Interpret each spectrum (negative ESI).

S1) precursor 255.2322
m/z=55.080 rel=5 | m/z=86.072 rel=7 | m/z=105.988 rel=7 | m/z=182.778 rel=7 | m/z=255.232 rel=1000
Ion formula C16H31O2-; adduct and structure open. RT = 24.6 min Energy setting: 35.

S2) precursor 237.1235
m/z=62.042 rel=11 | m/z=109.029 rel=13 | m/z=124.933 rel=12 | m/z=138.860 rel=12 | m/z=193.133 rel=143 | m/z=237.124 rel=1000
Ion formula C12H17N2O3-; adduct and structure open. A better scan would help confirm this. RT = 25.1 min Energy setting: 35.

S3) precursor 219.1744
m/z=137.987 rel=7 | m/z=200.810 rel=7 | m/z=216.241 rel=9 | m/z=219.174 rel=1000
Ion formula probably C15H23O-. RT = 24.6 min Energy setting: 35.

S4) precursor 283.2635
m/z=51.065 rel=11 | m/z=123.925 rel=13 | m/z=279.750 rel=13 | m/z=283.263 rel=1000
Ion formula C18H35O2-; adduct and structure open. RT = 23.8 min Energy setting: 35.

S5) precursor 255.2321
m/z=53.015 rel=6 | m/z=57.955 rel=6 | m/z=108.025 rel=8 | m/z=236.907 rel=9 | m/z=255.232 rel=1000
Ion formula probably C16H31O2-. RT = 23.9 min Energy setting: 35.

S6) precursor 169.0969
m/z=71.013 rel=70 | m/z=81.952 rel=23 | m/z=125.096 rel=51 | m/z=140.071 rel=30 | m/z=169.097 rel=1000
Ion formula probably C8H13N2O2-. The call may need more than this one scan. RT = 25.3 min Energy setting: 35.

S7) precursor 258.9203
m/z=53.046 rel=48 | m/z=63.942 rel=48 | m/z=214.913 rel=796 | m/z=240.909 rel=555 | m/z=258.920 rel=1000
Reads as inorganic or metal-containing ion. A better scan would help confirm this. RT = 24.8 min Energy setting: 35.

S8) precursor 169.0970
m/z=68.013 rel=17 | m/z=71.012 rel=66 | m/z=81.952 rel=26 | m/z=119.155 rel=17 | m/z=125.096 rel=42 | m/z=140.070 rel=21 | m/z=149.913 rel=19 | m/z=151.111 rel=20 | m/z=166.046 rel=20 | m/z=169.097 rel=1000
Ion formula C8H13N2O2-; adduct and structure open. A better scan would help confirm this. RT = 24.9 min Energy setting: 35.

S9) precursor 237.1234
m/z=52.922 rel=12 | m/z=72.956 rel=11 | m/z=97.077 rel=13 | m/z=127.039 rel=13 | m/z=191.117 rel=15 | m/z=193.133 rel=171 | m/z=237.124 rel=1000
Ion formula C12H17N2O3-; adduct and structure open. A better scan would help confirm this. RT = 24.4 min Energy setting: 35.

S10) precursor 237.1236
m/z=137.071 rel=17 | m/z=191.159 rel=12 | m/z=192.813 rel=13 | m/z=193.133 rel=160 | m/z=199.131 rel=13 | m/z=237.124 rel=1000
Ion formula C12H17N2O3-; adduct and structure open. A better scan would help confirm this. RT = 24.8 min Energy setting: 35.

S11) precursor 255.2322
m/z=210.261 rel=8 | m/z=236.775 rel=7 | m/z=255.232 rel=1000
Ion formula C16H31O2-; adduct and structure open. A better scan would help confirm this. RT = 25.0 min Energy setting: 35.

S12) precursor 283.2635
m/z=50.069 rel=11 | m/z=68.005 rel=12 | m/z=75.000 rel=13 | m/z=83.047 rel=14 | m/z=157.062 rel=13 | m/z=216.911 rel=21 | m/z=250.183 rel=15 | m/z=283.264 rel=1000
Ion formula probably C18H35O2-. RT = 25.0 min Energy setting: 35.

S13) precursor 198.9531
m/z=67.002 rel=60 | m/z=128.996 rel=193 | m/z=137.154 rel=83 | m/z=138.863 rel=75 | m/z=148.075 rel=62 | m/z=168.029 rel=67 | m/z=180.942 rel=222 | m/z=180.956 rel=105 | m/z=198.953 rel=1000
Reads as inorganic or metal-containing ion. RT = 23.7 min Energy setting: 35.

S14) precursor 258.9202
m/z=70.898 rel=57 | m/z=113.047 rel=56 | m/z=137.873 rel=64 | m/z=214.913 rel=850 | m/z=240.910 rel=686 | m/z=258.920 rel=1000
Reads as inorganic or metal-containing ion. A better scan would help confirm this. RT = 24.4 min Energy setting: 35.

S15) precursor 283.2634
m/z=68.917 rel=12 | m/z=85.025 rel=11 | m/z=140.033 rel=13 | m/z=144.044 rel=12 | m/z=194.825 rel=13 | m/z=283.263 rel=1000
Ion formula probably C18H35O2-. RT = 24.5 min Energy setting: 35.

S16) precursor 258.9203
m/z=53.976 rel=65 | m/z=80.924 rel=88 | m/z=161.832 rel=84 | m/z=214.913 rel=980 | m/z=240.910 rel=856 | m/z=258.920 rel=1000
Reads as inorganic or metal-containing ion. RT = 25.1 min Energy setting: 35.

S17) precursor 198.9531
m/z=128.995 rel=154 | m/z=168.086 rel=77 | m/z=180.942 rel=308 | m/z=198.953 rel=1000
Reads as inorganic or metal-containing ion. A better scan would help confirm this. RT = 24.2 min Energy setting: 35.

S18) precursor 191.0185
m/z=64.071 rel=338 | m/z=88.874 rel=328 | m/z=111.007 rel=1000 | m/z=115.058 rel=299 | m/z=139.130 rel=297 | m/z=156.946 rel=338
Ion formula probably C6H7O7-. The spectrum may be mixed. RT = 24.0 min Energy setting: 35.

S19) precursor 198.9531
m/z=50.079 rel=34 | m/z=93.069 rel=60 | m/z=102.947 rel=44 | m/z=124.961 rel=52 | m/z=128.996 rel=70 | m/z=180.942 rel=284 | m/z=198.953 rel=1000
Reads as inorganic or metal-containing ion. A better scan would help confirm this. RT = 24.6 min Energy setting: 35.

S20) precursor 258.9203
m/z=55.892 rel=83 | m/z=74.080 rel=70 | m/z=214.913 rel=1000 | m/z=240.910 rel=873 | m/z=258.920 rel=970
Reads as inorganic or metal-containing ion. RT = 24.0 min Energy setting: 35.

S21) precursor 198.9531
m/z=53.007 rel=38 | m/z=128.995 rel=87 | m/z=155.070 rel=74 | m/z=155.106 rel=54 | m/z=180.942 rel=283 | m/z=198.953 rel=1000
Reads as inorganic or metal-containing ion. A better scan would help confirm this. RT = 25.0 min Energy setting: 35.

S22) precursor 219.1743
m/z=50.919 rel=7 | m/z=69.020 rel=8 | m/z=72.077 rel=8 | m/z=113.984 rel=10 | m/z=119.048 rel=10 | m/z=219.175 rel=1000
Ion formula probably C15H23O-. RT = 23.8 min Energy setting: 35.

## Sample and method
Sample origin: Mus musculus
Mass spectrometer: Thermo Q Exactive Orbitrap
Sample metadata: method: HILIC, polarity switching, 13C-glucose tracing; genotype: wild type; material: placenta; chromatography: HILIC; SeQuant ZIC-HILIC (150 x 2.1mm,5um)
Dataset: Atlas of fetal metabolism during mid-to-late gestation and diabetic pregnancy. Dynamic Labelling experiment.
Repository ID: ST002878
